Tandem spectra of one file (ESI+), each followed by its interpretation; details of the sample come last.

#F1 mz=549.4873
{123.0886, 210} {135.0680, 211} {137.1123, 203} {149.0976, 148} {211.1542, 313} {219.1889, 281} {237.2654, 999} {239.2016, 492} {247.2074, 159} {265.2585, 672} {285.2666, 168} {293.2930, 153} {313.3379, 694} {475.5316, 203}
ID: Tentative composition C35H65O4+. A better scan would help confirm this. Some main peaks are unassigned, so the spectrum may be mixed. Retention time: 27.9 min.

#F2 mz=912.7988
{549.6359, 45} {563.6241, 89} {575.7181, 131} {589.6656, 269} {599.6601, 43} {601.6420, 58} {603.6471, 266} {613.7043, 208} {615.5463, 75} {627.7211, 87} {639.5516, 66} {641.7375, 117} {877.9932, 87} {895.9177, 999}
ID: Tentative composition C58H106NO6+. Retention time: 28.0 min.

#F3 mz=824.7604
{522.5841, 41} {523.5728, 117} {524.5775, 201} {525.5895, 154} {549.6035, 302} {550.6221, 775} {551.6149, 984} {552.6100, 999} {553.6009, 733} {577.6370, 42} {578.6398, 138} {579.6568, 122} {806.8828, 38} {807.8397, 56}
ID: The ion is C51H100NO6+. The selected precursor is its M+2 isotope peak. Retention time: 28.1 min.

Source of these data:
Source: Homo sapiens
Acquired on: LTQ Orbitrap Velos
Material: cultured cells (lipid extract)
Time: 72 h
Strain: Huh7 cell line
Method: positive ion mode lipidomics, LC-MS/MS
Dose: 30 uM
Study: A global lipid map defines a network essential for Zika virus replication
